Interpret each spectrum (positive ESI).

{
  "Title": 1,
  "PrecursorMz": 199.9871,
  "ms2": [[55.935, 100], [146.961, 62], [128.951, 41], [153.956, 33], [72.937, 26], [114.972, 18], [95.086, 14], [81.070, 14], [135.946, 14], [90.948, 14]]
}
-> Reads as inorganic or metal-containing ion. Confidence 0.80. It comes off at 591 s. Collision energy 40.

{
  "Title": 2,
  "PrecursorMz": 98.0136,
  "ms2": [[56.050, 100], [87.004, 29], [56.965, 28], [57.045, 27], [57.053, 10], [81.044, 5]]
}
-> Not annotated. The spectrum may be mixed. It comes off at 591 s. Collision energy 40.

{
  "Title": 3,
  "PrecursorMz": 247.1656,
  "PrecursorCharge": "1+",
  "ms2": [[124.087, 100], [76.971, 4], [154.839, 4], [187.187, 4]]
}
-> The ion is C12H19N6+. This scan alone may not settle the call. Confidence 0.95. It comes off at 591 s. Collision energy 40.
Peaks: 124.087 C6H10N3+

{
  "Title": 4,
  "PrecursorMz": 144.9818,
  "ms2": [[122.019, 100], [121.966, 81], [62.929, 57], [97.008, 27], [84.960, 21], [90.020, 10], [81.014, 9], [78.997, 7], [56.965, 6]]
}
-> Reads as inorganic or metal-containing ion. Confidence 0.80. The spectrum may be mixed. It comes off at 592 s. Collision energy 40.

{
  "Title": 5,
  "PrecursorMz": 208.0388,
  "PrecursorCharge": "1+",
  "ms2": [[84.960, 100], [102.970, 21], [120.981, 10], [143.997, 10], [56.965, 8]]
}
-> Reads as inorganic or metal-containing ion. Confidence 0.80. It comes off at 594 s. Collision energy 40.

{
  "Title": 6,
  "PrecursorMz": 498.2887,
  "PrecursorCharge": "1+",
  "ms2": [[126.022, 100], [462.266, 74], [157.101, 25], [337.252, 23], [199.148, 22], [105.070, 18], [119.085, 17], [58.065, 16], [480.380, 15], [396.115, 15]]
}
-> [M+H-H2O]+ of C26H45NO7S; probably Taurocholic acid, CC(CCC(=O)NCCS(=O)(=O)O)C1CCC2C3C(O)CC4CC(O)CCC4(C)C3CC(O)C12C or a near isomer. Likely class: Steroids and steroid derivatives. Confidence 0.71. It comes off at 594 s. Collision energy 40.
Peaks: 58.065 C3H8N+; 105.070 C8H9+; 119.085 C9H11+; 126.022 C2H8NO3S+; 157.101 C12H13+; 199.148 C15H19+; 337.252 C24H33O+; 462.266 C26H40NO4S+ (2 H2O lost)

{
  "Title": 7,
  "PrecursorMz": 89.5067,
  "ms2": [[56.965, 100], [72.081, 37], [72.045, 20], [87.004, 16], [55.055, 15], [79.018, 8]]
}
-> Unassigned. It comes off at 594 s. Collision energy 40.

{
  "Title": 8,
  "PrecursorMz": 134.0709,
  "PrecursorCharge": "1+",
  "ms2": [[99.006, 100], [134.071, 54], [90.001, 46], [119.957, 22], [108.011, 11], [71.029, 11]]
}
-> Tentative composition C7H8N3+. Much of the strong signal is not assigned to this ion. The spectrum may be mixed. It comes off at 595 s. Collision energy 40.

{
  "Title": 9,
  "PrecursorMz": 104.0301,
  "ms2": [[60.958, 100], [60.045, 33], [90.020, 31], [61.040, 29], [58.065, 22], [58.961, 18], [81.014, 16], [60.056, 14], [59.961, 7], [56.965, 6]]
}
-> No confident match or formula. It comes off at 595 s. Collision energy 40.

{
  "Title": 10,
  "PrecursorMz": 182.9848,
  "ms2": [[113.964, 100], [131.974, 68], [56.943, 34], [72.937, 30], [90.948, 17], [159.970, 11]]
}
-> Reads as inorganic or metal-containing ion. Confidence 0.80. It comes off at 595 s. Collision energy 40.

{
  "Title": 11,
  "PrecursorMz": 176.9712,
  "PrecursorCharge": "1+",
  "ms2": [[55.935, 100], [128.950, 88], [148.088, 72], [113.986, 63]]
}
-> Tentative composition C3H7Cl2O4+. Much of the strong signal is not assigned to this ion. It comes off at 595 s. Collision energy 40.

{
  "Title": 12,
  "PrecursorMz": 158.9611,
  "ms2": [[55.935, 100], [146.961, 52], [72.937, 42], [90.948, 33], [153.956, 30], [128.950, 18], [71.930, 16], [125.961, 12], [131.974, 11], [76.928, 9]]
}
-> Reads as inorganic or metal-containing ion. Confidence 0.80. It comes off at 596 s. Collision energy 40.

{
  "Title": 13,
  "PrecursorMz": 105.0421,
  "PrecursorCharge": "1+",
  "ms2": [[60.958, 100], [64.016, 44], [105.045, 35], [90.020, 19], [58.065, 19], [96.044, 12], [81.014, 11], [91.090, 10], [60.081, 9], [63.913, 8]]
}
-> The ion is C4H6N2Na+. This ion alone may not settle the call. Much of the strong signal is not assigned to this ion. It comes off at 596 s. Collision energy 40.

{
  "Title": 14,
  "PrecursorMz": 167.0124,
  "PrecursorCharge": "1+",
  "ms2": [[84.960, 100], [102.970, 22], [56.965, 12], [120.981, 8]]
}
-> Reads as inorganic or metal-containing ion. Confidence 0.80. It comes off at 598 s. Collision energy 40.

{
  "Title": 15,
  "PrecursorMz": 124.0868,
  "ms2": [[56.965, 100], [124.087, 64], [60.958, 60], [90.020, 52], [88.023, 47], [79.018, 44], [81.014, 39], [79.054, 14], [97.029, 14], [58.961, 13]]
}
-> Tentative composition C6H10N3+. This ion alone may not settle the call. Much of the strong signal is not assigned to this ion. It comes off at 599 s. Collision energy 40.

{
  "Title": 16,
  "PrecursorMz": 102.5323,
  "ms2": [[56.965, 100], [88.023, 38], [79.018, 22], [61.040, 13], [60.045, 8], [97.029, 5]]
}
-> No annotation. The spectrum may be mixed. It comes off at 600 s. Collision energy 40.

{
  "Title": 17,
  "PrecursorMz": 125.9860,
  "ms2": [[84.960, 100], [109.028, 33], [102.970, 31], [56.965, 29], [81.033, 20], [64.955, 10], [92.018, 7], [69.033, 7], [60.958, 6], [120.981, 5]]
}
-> Reads as calcium adduct ion (CaC3H4NO2+). Confidence 0.65. It comes off at 601 s. Collision energy 40.

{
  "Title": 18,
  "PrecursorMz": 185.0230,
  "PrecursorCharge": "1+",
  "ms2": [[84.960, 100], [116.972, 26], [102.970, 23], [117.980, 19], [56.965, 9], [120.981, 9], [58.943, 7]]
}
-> Reads as inorganic or metal-containing ion. Confidence 0.80. The spectrum may be mixed. It comes off at 603 s. Collision energy 40.

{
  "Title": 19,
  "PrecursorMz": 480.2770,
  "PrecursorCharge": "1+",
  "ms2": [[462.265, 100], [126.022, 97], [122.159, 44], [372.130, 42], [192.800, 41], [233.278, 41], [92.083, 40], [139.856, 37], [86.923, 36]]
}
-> Tentative composition C26H42NO5S+. Much of the strong signal is not assigned to this ion. It comes off at 605 s. Collision energy 40.

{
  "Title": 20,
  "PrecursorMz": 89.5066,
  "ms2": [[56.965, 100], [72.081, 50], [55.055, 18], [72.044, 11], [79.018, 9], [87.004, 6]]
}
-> Unassigned. It comes off at 606 s. Collision energy 40.

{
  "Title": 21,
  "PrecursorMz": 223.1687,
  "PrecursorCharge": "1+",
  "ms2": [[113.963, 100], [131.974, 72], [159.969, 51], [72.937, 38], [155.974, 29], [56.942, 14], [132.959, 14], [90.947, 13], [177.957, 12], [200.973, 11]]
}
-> The ion is C14H23O2+. This scan alone may not settle the call. Much of the strong signal is not assigned to this ion. It comes off at 607 s. Collision energy 40.

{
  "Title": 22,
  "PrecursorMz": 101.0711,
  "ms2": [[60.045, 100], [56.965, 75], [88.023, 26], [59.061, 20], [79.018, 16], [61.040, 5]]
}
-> Tentative composition C4H9N2O+. This scan alone may not settle the call. Confidence 0.86. It comes off at 608 s. Collision energy 40.
Peaks: 59.061 C2H7N2+ (C2H2O lost); 60.045 C2H6NO+ (C2H3N lost)

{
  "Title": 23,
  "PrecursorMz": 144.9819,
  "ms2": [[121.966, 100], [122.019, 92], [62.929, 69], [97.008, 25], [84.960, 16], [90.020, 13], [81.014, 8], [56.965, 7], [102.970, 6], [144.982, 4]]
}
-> Reads as inorganic or metal-containing ion. Confidence 0.80. The spectrum may be mixed. It comes off at 608 s. Collision energy 40.

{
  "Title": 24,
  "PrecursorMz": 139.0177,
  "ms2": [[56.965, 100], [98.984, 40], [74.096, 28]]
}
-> Reads as inorganic or metal-containing ion. Confidence 0.80. It comes off at 609 s. Collision energy 40.

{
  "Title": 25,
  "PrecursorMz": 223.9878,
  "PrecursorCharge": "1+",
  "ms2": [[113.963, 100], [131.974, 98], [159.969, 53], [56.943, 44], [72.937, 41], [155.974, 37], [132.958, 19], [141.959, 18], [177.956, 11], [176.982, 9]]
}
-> Reads as inorganic or metal-containing ion. Confidence 0.80. It comes off at 610 s. Collision energy 40.

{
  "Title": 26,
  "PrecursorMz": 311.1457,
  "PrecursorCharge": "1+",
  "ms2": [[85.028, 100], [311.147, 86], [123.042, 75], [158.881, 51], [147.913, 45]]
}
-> Tentative composition C14H24NaO6+. Confidence 0.80. It comes off at 610 s. Collision energy 40.
Peaks: 85.028 C4H5O2+; 123.042 C5H8NaO2+; 311.147 precursor

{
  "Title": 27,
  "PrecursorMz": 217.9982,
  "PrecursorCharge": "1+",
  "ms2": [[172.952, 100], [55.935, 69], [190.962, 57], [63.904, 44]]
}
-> Reads as inorganic or metal-containing ion. Confidence 0.65. It comes off at 611 s. Collision energy 40.

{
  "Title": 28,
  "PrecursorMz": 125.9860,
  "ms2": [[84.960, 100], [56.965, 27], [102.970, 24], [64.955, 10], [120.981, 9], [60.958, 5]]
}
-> Reads as inorganic or metal-containing ion. Confidence 0.80. It comes off at 612 s. Collision energy 40.

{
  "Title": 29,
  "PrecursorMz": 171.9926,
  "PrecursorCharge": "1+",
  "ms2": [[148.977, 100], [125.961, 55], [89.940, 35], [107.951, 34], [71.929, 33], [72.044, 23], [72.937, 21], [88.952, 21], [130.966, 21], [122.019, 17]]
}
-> Reads as inorganic or metal-containing ion. Confidence 0.80. It comes off at 612 s. Collision energy 40.

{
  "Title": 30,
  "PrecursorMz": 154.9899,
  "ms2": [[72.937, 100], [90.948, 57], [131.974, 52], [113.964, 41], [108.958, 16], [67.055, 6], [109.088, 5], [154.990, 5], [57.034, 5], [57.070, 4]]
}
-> Reads as inorganic or metal-containing ion. Confidence 0.80. It comes off at 612 s. Collision energy 40.

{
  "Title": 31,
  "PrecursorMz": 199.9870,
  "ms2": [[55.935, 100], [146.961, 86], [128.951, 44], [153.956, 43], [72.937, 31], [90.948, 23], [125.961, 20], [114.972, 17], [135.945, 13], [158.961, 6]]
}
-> Reads as inorganic or metal-containing ion. Confidence 0.80. It comes off at 613 s. Collision energy 40.

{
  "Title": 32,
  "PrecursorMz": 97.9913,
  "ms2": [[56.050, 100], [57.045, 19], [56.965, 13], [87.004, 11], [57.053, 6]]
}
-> Not annotated. The spectrum may be mixed. It comes off at 613 s. Collision energy 40.

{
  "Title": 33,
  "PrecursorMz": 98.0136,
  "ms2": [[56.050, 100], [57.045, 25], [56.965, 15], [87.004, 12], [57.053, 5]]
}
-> Unassigned. The spectrum may be mixed. It comes off at 613 s. Collision energy 40.

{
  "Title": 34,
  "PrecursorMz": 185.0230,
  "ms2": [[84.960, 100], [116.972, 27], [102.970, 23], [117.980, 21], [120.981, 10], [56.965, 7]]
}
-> Reads as inorganic or metal-containing ion. Confidence 0.80. The spectrum may be mixed. It comes off at 614 s. Collision energy 40.

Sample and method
Organism: Canis lupus familiaris
MS platform: Thermo Q Exactive Orbitrap
Run details: material: serum; chromatography: Reversed phase; ACE Excel 2 C18-PFP (100 x 2.1mm, 2um)
Study: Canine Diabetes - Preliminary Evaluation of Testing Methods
